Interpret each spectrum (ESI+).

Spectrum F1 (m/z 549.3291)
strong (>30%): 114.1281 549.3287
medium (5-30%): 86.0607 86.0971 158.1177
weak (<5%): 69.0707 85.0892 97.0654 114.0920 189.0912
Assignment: Fragments with one fitting formula: 158.1177 C8H16NO2+, 114.1281 C7H16N+, 86.0971 C5H12N+, 86.0607 C4H8NO+. Formula candidates: C28H45N4O7+ (82% of fragment height). Energy setting: 27.5.

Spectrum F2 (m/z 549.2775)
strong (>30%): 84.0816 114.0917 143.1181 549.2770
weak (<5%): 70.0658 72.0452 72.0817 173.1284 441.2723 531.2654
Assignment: Fragments with one fitting formula: 143.1181 C7H15N2O+, 114.0917 C6H12NO+. Energy setting: 27.5.

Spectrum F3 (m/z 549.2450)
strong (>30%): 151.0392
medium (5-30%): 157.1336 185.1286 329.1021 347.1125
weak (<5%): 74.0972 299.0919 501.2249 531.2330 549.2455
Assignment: Formula candidates: C27H37N2O10+ (91% of fragment height). Under C27H37N2O10+: assigned ions: 347.1125 C18H19O7+, 329.1021 C18H17O6+, 185.1286 C9H17N2O2+, 157.1336 C8H17N2O+, 151.0392 C8H7O3+. Energy setting: 27.5.

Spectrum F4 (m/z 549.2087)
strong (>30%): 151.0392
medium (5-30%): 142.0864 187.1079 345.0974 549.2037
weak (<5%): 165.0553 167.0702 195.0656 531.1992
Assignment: Formula candidates: C26H33N2O11+ (96% of fragment height). Under C26H33N2O11+: main product ions: 531.1992 C26H31N2O10+, 345.0974 C18H17O7+, 195.0656 C10H11O4+, 187.1079 C8H15N2O3+, 151.0392 C8H7O3+, 142.0864 C7H12NO2+. Energy setting: 27.5.

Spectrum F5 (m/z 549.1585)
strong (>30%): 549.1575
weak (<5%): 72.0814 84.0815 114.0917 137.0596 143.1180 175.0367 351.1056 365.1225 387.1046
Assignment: Fragments with one fitting formula: 143.1180 C7H15N2O+, 114.0917 C6H12NO+, 84.0815 C5H10N+, 72.0814 C4H10N+. Commonly read as 84.0815 (lysine or pipecolate immonium), though other structures fit. Energy setting: 27.5.

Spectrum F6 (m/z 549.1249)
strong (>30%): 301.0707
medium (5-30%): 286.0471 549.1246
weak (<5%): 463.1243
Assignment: Tentative composition C25H25O14+. Energy setting: 27.5.
Possible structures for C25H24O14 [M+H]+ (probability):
  COc1c(OC2OC(COC(=O)CC(=O)O)C(O)C(O)C2O)cc2oc(-c3ccc(O)cc3)cc(=O)c2c1O 0.11
  COc1c(OC2OC(COC(=O)CC(=O)O)C(O)C(O)C2O)cc2occ(-c3ccc(O)cc3)c(=O)c2c1O 0.10
  something else 0.79
Peaks:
  301.0707 C16H13O6+
  549.1246 C25H25O14+ precursor

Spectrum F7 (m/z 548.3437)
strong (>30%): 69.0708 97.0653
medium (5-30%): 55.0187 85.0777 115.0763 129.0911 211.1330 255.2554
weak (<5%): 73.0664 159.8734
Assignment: Fragments with one fitting formula: 129.0911 C7H13O2+, 97.0653 C6H9O+. Energy setting: 27.5.

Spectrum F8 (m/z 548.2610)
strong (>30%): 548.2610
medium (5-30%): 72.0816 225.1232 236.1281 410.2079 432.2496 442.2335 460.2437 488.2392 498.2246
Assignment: Losses from the precursor: C2H4O2 to 488.2392. Formula candidates: C27H38N3O9+ (95% of fragment height). Energy setting: 27.5.

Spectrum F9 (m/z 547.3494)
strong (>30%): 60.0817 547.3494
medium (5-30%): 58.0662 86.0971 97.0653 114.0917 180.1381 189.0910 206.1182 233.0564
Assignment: Fragments with one fitting formula: 114.0917 C6H12NO+, 97.0653 C6H9O+, 86.0971 C5H12N+. Commonly read as 86.0971 (leucine or isoleucine immonium), though other structures fit. Energy setting: 27.5.

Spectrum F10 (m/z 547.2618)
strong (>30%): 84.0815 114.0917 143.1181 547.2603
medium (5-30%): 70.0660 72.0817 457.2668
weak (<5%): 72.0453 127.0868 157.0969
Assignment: Fragments with one fitting formula: 143.1181 C7H15N2O+, 127.0868 C6H11N2O+, 114.0917 C6H12NO+, 84.0815 C5H10N+. Commonly read as 84.0815 (lysine or pipecolate immonium), though other structures fit. Formula candidates: C23H39N4O11+ (80% of fragment height). Energy setting: 27.5.

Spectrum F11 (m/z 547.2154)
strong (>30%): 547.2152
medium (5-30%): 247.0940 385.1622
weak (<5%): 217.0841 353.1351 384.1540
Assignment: C26H36NaO11+; most likely C26H36O11 as [M+Na]+. No structure assigned. Energy setting: 27.5.
Peaks:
  217.0841 C11H14NaO3+
  247.0940 C12H16NaO4+
  385.1622 C20H26NaO6+ (C6H10O5 lost)
  547.2152 C26H36NaO11+ precursor

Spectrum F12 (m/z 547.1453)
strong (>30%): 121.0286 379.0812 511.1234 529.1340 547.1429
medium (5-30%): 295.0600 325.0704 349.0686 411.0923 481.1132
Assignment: [M+H-H2O]+ of C26H28O14; a weak lead is Schaftoside, O=c1cc(-c2ccc(O)cc2)oc2c(C3OCC(O)C(O)C3O)c(O)c(C3OC(CO)C(O)C(O)C3O)c(O)c12 or something close to it. Energy setting: 27.5.
Possible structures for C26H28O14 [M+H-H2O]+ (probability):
  Schaftoside, O=c1cc(-c2ccc(O)cc2)oc2c(C3OCC(O)C(O)C3O)c(O)c(C3OC(CO)C(O)C(O)C3O)c(O)c12 0.12
  Isoschaftoside, O=c1cc(-c2ccc(O)cc2)oc2c(C3OC(CO)C(O)C(O)C3O)c(O)c(C3OCC(O)C(O)C3O)c(O)c12 0.07
  something else 0.81
Peaks:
  121.0286 C7H5O2+
  295.0600 C17H11O5+
  325.0704 C18H13O6+
  379.0812 C21H15O7+ (C5H12O6 lost)
  411.0923 C18H19O11+ (C8H8O2 lost)
  481.1132 C25H21O10+ (CH6O3 lost)
  511.1234 C26H23O11+ (2 H2O lost)
  529.1340 C26H25O12+ (H2O lost)
  547.1429 C26H27O13+ precursor

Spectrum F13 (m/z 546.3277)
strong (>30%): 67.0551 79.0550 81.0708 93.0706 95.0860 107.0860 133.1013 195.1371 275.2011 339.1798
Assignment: Tentative composition C27H48NO10+. Energy setting: 27.5.
Peaks:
  67.0551 C5H7+
  79.0550 C6H7+
  81.0708 C6H9+
  93.0706 C7H9+
  95.0860 C7H11+
  107.0860 C8H11+
  133.1013 C10H13+
  275.2011 C18H27O2+
  339.1798 C18H27O6+

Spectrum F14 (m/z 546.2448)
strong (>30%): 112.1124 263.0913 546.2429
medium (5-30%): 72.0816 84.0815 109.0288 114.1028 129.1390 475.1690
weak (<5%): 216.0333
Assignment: Tentative composition C27H36N3O9+. Energy setting: 27.5.
Peaks:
  72.0816 C4H10N+
  84.0815 C5H10N+
  109.0288 C6H5O2+
  112.1124 C7H14N+
  114.1028 C5H12N3+
  129.1390 C7H17N2+
  263.0913 C14H15O5+
  546.2429 C27H36N3O9+ precursor

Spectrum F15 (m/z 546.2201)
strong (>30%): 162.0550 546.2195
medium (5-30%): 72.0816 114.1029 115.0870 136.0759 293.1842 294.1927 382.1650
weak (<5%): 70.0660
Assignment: Fragments with one fitting formula: 136.0759 C8H10NO+, 115.0870 C5H11N2O+, 114.1029 C5H12N3+. Commonly read as 136.0759 (tyrosine immonium), though other structures fit. Energy setting: 27.5.

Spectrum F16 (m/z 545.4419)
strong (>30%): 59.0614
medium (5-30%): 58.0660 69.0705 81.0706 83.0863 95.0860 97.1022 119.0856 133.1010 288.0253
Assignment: Fragments with one fitting formula: 133.1010 C10H13+, 119.0856 C9H11+, 95.0860 C7H11+, 83.0863 C6H11+, 81.0706 C6H9+, 69.0705 C5H9+. Energy setting: 27.5.

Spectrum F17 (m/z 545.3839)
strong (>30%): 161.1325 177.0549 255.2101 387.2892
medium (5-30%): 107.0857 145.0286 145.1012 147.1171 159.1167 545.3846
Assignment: C33H53O6+; most likely C33H52O6 as [M+H]+. No structure assigned. Energy setting: 27.5.
Possible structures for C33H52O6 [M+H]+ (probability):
  CC1CCC2(OC1)OC1CC3C4CCC5CC(OC(=O)CC(C)CC(=O)O)CCC5(C)C4CCC3(C)C1C2C (in silico) 0.19
  something else 0.81
Peaks:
  107.0857 C8H11+
  145.0286 C9H5O2+
  145.1012 C11H13+
  147.1171 C11H15+
  159.1167 C12H15+
  161.1325 C12H17+
  177.0549 C10H9O3+
  387.2892 C25H39O3+ (C8H14O3 lost)
  545.3846 C33H53O6+ precursor

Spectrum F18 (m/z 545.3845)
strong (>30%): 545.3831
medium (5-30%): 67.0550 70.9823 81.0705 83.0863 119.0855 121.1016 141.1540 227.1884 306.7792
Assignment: Tentative composition C33H53O6+. Energy setting: 27.5.
Possible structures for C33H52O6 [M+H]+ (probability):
  COC(=O)CC1=CC2CC(OC3CCCCO3)C(C(=CCCC(C)CCC=C(C)C)OC3CCCCO3)C2C1 0.14
  something else 0.86
Peaks:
  67.0550 C5H7+
  81.0705 C6H9+
  83.0863 C6H11+
  119.0855 C9H11+
  121.1016 C9H13+
  545.3831 C33H53O6+ precursor

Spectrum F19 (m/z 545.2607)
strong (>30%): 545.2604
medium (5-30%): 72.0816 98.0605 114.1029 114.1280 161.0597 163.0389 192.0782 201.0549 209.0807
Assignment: Tentative composition C27H37N4O8+. Energy setting: 27.5.
Peaks:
  72.0816 C4H10N+
  98.0605 C5H8NO+
  114.1029 C5H12N3+
  114.1280 C7H16N+
  161.0597 C10H9O2+
  163.0389 C9H7O3+
  192.0782 C11H12O3+•
  201.0549 C12H9O3+
  209.0807 C11H13O4+
  545.2604 C27H37N4O8+ precursor

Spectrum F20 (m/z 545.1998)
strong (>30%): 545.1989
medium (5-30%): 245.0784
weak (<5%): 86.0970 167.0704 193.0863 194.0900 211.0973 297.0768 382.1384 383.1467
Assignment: Tentative composition C26H34NaO11+. Energy setting: 27.5.
Peaks:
  167.0704 C9H11O3+
  193.0863 C11H13O3+
  211.0973 C11H15O4+
  245.0784 C12H14NaO4+
  297.0768 C17H13O5+
  383.1467 C20H24NaO6+ (C6H10O5 lost)
  545.1989 C26H34NaO11+ precursor

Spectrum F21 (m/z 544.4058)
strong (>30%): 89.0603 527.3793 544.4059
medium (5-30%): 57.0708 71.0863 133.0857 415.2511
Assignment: [M+NH4]+ of C26H54O10; best candidate, uncertain: CCCCCCCCOCCOCCOCCOCCOCCOCCOCCOCCOCCO. Energy setting: 27.5.
Possible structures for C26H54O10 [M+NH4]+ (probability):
  CCCCCCCCOCCOCCOCCOCCOCCOCCOCCOCCOCCO 0.54
  CCCCC(CC)COCCOCCOCCOCCOCCOCCOCCOCCOCCO 0.07
  something else 0.39
Peaks:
  57.0708 C4H9+
  71.0863 C5H11+
  89.0603 C4H9O2+
  133.0857 C6H13O3+
  527.3793 C26H55O10+ (NH3 lost)
  544.4059 C26H58NO10+ precursor

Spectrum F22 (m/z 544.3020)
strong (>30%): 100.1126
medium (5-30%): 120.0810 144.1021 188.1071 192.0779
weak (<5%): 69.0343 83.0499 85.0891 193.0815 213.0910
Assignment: Fragments with one fitting formula: 144.1021 C7H14NO2+, 120.0810 C8H10N+, 100.1126 C6H14N+. Energy setting: 27.5.

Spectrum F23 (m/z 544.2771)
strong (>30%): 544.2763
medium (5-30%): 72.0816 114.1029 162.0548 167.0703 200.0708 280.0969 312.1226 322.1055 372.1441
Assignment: Fragments with one fitting formula: 114.1029 C5H12N3+. Formula candidates: C27H38N5O7+ (89% of fragment height). Energy setting: 27.5.

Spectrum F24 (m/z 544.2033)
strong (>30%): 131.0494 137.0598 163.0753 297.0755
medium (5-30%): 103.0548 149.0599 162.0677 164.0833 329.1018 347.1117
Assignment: Fragments with one fitting formula: 103.0548 C8H7+. Energy setting: 27.5.

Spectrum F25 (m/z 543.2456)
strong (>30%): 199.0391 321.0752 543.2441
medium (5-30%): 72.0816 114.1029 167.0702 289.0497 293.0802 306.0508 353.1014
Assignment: Fragments with one fitting formula: 114.1029 C5H12N3+. Energy setting: 27.5.

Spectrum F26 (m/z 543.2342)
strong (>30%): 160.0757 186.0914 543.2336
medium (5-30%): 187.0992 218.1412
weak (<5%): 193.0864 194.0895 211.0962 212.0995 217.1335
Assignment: Formula candidates: C28H35N2O9+ (86% of fragment height). Under C28H35N2O9+: peaks explained: 217.1335 C13H17N2O+, 211.0962 C11H15O4+, 186.0914 C12H12NO+, 160.0757 C10H10NO+. Energy setting: 27.5.

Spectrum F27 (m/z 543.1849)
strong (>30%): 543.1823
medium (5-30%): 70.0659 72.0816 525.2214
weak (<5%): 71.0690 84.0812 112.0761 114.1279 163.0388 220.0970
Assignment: Fragments with one fitting formula: 114.1279 C7H16N+, 112.0761 C6H10NO+, 84.0812 C5H10N+. Energy setting: 27.5.

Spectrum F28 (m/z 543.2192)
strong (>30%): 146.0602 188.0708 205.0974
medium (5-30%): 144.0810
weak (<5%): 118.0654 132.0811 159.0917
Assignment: Formula candidates: C24H35N2O12+ (100% of fragment height). Under C24H35N2O12+: main product ions: 205.0974 C11H13N2O2+, 188.0708 C11H10NO2+, 159.0917 C10H11N2+, 146.0602 C9H8NO+, 144.0810 C10H10N+. Energy setting: 27.5.

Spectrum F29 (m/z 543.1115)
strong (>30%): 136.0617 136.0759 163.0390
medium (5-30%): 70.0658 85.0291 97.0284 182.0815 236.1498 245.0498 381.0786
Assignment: Fragments with one fitting formula: 136.0759 C8H10NO+, 136.0617 C5H6N5+, 97.0284 C5H5O2+, 85.0291 C4H5O2+. Commonly read as 136.0759 (tyrosine immonium), 136.0617 (protonated adenine), though other structures fit. Energy setting: 27.5.

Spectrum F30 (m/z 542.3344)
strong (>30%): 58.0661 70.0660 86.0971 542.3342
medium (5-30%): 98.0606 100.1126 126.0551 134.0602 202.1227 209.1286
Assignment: Tentative composition C29H44N5O5+. Energy setting: 27.5.
Peaks:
  58.0661 C3H8N+
  70.0660 C4H8N+
  86.0971 C5H12N+
  98.0606 C5H8NO+
  100.1126 C6H14N+
  126.0551 C6H8NO2+
  134.0602 C8H8NO+
  202.1227 C13H16NO+
  209.1286 C11H17N2O2+
  542.3342 C29H44N5O5+ precursor

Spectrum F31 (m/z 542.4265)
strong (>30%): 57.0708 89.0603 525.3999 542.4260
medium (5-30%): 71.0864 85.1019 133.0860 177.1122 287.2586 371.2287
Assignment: [M+NH4]+ of C27H56O9; a weak lead is CCCCCCCCCCCOCCOCCOCCOCCOCCOCCOCCOCCO or something close to it. Class: Organooxygen compounds. Energy setting: 27.5.
Possible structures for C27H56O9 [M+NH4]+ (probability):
  CCCCCCCCCCCOCCOCCOCCOCCOCCOCCOCCOCCO 0.59
  something else 0.41
Peaks:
  57.0708 C4H9+
  71.0864 C5H11+
  85.1019 C6H13+
  89.0603 C4H9O2+
  133.0860 C6H13O3+
  177.1122 C8H17O4+
  287.2586 C17H35O3+
  371.2287 C16H35O9+ (C11H25N lost)
  525.3999 C27H57O9+ (NH3 lost)
  542.4260 C27H60NO9+ precursor

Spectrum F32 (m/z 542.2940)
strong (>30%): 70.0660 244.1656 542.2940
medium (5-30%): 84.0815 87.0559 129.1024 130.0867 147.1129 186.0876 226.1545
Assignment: Fragments with one fitting formula: 147.1129 C6H15N2O2+, 130.0867 C6H12NO2+, 129.1024 C6H13N2O+, 87.0559 C3H7N2O+, 84.0815 C5H10N+. Commonly read as 84.0815 (lysine or pipecolate immonium), though other structures fit. Energy setting: 27.5.

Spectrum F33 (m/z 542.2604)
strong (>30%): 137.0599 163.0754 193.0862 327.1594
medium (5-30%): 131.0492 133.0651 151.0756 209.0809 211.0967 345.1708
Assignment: [M+NH4]+ of C26H36O11; a weak lead is Secoisolariciresinol monoglucoside, COc1cc(CC(CO)C(COC2OC(CO)C(O)C(O)C2O)Cc2ccc(O)c(OC)c2)ccc1O or something close to it. Class: Lignan glycosides. Energy setting: 27.5.
Possible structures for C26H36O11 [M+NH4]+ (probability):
  Secoisolariciresinol monoglucoside, COc1cc(CC(CO)C(COC2OC(CO)C(O)C(O)C2O)Cc2ccc(O)c(OC)c2)ccc1O 0.32
  COc1cc(CC(CO)C(CO)Cc2ccc(OC3OC(CO)C(O)C(O)C3O)c(OC)c2)ccc1O 0.04
  something else 0.64
Peaks:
  131.0492 C9H7O+
  133.0651 C9H9O+
  137.0599 C8H9O2+
  151.0756 C9H11O2+
  163.0754 C10H11O2+
  193.0862 C11H13O3+
  209.0809 C11H13O4+
  211.0967 C11H15O4+
  345.1708 C20H25O5+ (C6H15NO6 lost)

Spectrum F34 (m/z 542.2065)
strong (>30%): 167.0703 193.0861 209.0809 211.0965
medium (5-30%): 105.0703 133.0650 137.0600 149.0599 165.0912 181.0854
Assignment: Tentative composition C25H36NO10S+. Energy setting: 27.5.
Peaks:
  105.0703 C8H9+
  133.0650 C9H9O+
  137.0600 C8H9O2+
  149.0599 C9H9O2+
  165.0912 C10H13O2+
  167.0703 C9H11O3+
  181.0854 C10H13O3+
  193.0861 C11H13O3+
  209.0809 C11H13O4+
  211.0965 C11H15O4+

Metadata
Species named by the depositors: Selaginella moellendorffii
MS platform: Q Exactive
Project: Reference metabolome of Selaginella moellendorffii, several tissues, redundant spectra removed
